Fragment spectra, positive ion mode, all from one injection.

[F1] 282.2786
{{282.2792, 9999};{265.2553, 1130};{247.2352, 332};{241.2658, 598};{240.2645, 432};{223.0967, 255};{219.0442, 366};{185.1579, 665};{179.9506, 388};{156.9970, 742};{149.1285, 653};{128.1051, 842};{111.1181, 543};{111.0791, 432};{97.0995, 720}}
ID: Ion formula C18H36NO+; adduct and structure open. Elutes at 7.2 min.

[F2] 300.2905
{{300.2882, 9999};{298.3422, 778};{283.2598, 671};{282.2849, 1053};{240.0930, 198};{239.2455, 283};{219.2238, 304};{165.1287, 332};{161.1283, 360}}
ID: Ion formula probably C18H38NO2+. A better scan would help confirm this. Elutes at 6.7 min.

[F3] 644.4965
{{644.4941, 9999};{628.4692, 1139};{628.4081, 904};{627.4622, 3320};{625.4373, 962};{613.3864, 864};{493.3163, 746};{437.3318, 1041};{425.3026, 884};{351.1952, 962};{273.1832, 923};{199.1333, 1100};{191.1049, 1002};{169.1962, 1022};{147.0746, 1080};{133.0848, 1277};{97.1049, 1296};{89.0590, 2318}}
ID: Ion formula probably C32H70NO11+. A better scan would help confirm this. Elutes at 6.6 min.

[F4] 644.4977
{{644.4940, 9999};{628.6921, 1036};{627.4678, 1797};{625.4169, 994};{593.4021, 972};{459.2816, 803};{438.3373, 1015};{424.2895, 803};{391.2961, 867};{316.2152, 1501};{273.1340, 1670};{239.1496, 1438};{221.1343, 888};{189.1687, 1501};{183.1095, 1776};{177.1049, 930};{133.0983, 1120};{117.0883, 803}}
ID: Ion formula probably C32H70NO11+. A better scan would help confirm this. Elutes at 6.5 min.

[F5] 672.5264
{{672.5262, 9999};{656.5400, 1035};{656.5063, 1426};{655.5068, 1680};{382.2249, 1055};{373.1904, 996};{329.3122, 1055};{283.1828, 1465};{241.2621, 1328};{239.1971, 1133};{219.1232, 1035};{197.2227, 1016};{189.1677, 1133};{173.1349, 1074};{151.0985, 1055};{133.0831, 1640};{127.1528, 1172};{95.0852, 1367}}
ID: Ion formula probably C34H74NO11+. A better scan would help confirm this. Elutes at 7.1 min.

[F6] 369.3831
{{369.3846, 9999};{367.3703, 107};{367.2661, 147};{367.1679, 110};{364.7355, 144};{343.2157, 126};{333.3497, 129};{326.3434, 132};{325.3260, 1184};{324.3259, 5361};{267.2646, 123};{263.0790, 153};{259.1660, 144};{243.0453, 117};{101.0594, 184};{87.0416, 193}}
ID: Tentatively Stearamidopropyl dimethylamine, CCCCCCCCCCCCCCCCCC(=O)NCCCN(C)C or a related isomer (C23H48N2O, [M+H]+). A better scan would help confirm this. (p = 0.63). Elutes at 6.3 min.
Possible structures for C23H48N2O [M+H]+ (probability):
- Stearamidopropyl dimethylamine, CCCCCCCCCCCCCCCCCC(=O)NCCCN(C)C 63%
- N-[3-(dimethylamino)propyl]-16-methylheptadecanamide, CC(C)CCCCCCCCCCCCCCC(=O)NCCCN(C)C 5%
- something else 32%

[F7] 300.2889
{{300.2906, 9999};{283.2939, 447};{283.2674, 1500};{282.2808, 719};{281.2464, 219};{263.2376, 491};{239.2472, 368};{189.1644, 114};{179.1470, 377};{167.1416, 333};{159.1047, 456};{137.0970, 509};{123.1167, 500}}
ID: Fragments: 282.2808 C18H36NO+, 137.0970 C9H13O+, 123.1167 C9H15+. Ion formula C18H38NO2+; adduct and structure open. Elutes at 6.7 min.

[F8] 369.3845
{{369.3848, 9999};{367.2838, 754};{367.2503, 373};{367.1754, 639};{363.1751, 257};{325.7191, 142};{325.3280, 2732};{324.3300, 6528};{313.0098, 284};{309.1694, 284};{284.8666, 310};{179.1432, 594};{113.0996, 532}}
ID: Ion formula probably C23H49N2O+. Elutes at 6.3 min.

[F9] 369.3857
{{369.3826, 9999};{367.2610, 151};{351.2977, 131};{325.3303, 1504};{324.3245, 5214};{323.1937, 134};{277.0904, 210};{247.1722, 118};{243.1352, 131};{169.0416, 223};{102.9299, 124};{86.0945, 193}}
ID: Likely Stearamidopropyl dimethylamine, CCCCCCCCCCCCCCCCCC(=O)NCCCN(C)C or a close isomer (C23H48N2O, [M+H]+). Class: Fatty Acyls. A better scan would help confirm this. (p = 0.75). Elutes at 6.3 min.
Possible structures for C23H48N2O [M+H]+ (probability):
- Stearamidopropyl dimethylamine, CCCCCCCCCCCCCCCCCC(=O)NCCCN(C)C 75%
- something else 25%

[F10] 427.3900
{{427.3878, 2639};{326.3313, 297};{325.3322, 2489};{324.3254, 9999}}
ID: Tentatively carboxymethyl-dimethyl-[3-(octadecanoylamino)propyl]azanium, CCCCCCCCCCCCCCCCCC(=O)NCCC[N+](C)(C)CC(=O)[O-] or a related isomer (C25H50N2O3, [M+H]+). (p = 0.69). Elutes at 6.4 min.
Possible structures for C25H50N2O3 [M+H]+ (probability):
- carboxymethyl-dimethyl-[3-(octadecanoylamino)propyl]azanium, CCCCCCCCCCCCCCCCCC(=O)NCCC[N+](C)(C)CC(=O)[O-] 69%
- CC(C)CCCCCCCCCCCCCCC(=O)NCCC[N+](C)(C)CC(=O)[O-] 6%
- something else 25%

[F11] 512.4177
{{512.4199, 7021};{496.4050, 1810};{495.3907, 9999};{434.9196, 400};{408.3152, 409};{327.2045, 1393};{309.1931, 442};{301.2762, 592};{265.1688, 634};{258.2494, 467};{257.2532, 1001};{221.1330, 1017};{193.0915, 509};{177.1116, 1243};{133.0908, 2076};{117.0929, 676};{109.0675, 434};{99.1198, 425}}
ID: Formula candidates: C32H54N3O2+, score 0.53. Losses from the precursor: NH3 to 495.3907. Elutes at 6.6 min.

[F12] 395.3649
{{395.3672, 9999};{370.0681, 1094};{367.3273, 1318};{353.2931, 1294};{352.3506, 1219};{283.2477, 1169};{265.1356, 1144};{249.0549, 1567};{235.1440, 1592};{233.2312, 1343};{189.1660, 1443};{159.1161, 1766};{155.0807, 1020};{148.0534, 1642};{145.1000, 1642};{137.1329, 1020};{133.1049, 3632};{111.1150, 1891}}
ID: Ion formula C29H47+; adduct and structure open. A better scan would help confirm this. Some main peaks are unassigned, so the spectrum may be mixed. Elutes at 7.1 min.

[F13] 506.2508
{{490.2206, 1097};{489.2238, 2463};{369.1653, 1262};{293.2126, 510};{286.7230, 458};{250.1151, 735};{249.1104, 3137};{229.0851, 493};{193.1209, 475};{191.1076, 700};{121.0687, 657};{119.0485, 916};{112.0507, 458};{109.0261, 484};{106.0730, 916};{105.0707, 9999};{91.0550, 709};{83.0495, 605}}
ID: C30H36NO6+; most likely C30H32O6 as [M+NH4]+. No structure assigned. (p = 0.89). Elutes at 6.9 min.
Possible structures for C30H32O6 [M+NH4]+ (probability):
- Cc1ccc(C2OCC(C3OC(c4ccc(C)cc4)OC4COC(c5ccc(C)cc5)OC43)O2)cc1 22%
- something else 78%

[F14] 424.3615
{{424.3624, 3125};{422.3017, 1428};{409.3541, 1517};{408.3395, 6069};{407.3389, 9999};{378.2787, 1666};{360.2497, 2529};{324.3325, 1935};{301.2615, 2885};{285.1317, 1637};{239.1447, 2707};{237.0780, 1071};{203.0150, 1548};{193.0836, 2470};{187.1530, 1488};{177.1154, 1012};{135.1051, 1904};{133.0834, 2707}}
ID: Likely Laureth-5, CCCCCCCCCCCCOCCOCCOCCOCCOCCO or a close isomer (C22H46O6, [M+NH4]+). Some main peaks are unassigned, so the spectrum may be mixed. Elutes at 6.6 min.

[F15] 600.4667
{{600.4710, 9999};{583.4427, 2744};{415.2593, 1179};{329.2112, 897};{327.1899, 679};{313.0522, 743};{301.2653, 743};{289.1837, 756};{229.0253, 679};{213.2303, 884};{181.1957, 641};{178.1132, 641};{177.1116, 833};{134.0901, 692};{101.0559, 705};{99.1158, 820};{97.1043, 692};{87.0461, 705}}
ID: Ion formula C30H66NO10+; adduct and structure open. A better scan would help confirm this. Elutes at 6.6 min.

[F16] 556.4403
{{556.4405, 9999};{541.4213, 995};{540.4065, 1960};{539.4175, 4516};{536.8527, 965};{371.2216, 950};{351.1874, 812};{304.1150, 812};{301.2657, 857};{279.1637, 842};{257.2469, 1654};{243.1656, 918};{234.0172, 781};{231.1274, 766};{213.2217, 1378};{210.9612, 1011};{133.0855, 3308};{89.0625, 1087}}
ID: Ion formula probably C28H62NO9+. Class: Organooxygen compounds. (p = 0.90). Elutes at 6.6 min.

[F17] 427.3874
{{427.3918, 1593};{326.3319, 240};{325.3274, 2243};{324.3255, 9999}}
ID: Tentatively carboxymethyl-dimethyl-[3-(octadecanoylamino)propyl]azanium, CCCCCCCCCCCCCCCCCC(=O)NCCC[N+](C)(C)CC(=O)[O-] or a related isomer (C25H50N2O3, [M+H]+). A better scan would help confirm this. (p = 0.53). Elutes at 6.4 min.
Possible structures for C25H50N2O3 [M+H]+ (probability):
- carboxymethyl-dimethyl-[3-(octadecanoylamino)propyl]azanium, CCCCCCCCCCCCCCCCCC(=O)NCCC[N+](C)(C)CC(=O)[O-] 53%
- CC(C)CCCCCCCCCCCCCCC(=O)NCCC[N+](C)(C)CC(=O)[O-] 4%
- something else 43%

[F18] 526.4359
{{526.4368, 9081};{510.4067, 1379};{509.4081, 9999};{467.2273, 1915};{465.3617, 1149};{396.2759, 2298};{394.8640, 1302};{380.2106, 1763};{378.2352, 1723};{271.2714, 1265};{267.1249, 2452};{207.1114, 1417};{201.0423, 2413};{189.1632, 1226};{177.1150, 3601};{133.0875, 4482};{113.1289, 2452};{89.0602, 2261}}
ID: Losses from the precursor: NH3 to 509.4081. Low-mass fragments fit 89.0602 C4H9O2+. Commonly read as 89.0602 (polyethylene glycol unit), though other structures fit. Elutes at 6.9 min.

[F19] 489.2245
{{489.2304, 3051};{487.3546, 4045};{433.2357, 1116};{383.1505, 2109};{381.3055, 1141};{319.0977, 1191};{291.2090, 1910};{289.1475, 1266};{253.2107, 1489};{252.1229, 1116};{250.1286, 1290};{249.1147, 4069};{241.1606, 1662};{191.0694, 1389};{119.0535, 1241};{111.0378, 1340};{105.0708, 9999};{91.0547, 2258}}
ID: Ion formula probably C30H33O6+. Another ion of the same compound would help confirm this. (p = 0.54). Elutes at 6.9 min.

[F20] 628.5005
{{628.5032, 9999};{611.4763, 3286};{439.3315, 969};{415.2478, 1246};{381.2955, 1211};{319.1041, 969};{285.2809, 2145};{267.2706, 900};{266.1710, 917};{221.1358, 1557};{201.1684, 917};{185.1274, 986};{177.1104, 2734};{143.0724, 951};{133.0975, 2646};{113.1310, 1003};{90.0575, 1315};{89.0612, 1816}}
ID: Ion formula C32H70NO10+; adduct and structure open. A better scan would help confirm this. Elutes at 7.2 min.

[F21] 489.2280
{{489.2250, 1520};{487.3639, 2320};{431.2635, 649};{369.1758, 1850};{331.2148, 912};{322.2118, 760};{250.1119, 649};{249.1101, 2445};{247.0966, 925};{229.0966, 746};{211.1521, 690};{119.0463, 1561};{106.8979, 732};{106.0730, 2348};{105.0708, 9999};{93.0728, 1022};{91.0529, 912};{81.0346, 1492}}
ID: Ion formula probably C30H33O6+. Another ion of the same compound would help confirm this. (p = 0.89). Elutes at 6.9 min.

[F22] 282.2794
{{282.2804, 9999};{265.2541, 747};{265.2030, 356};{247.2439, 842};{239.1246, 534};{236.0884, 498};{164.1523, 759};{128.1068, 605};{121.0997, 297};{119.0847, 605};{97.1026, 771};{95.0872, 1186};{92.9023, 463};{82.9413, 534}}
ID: Ion formula C18H36NO+; adduct and structure open. A better scan would help confirm this. Elutes at 7.2 min.

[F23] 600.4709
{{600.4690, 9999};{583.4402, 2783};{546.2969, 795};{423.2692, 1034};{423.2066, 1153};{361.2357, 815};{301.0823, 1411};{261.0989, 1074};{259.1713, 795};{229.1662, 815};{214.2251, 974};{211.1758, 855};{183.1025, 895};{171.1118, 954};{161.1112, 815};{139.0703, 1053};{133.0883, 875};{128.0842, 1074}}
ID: Ion formula C30H66NO10+; adduct and structure open. A better scan would help confirm this. Elutes at 6.6 min.

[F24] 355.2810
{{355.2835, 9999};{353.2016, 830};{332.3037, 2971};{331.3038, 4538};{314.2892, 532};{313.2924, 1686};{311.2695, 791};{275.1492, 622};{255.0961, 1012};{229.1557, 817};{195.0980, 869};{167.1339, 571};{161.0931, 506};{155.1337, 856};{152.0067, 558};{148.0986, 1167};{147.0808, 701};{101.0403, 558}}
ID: Ion formula probably C21H39O4+. A better scan would help confirm this. Elutes at 6.9 min.

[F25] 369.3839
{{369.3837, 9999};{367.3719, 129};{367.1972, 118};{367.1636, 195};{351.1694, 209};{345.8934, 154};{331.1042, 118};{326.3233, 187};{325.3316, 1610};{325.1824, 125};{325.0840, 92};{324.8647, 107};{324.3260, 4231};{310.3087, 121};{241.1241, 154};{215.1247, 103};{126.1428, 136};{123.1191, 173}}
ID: C23H49N2O+; most likely C23H48N2O as [M+H]+. No structure assigned. A better scan would help confirm this. (p = 0.81). Elutes at 6.3 min.
Possible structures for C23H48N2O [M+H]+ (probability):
- Stearamidopropyl dimethylamine, CCCCCCCCCCCCCCCCCC(=O)NCCCN(C)C 31%
- N-[3-(dimethylamino)propyl]-16-methylheptadecanamide, CC(C)CCCCCCCCCCCCCCC(=O)NCCCN(C)C 15%
- something else 54%

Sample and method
Organism: Homo sapiens
MS platform: maXis
Preparation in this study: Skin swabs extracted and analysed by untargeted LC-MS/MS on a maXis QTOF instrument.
Sample metadata: clinical group: healthy; material: skin swab
Title: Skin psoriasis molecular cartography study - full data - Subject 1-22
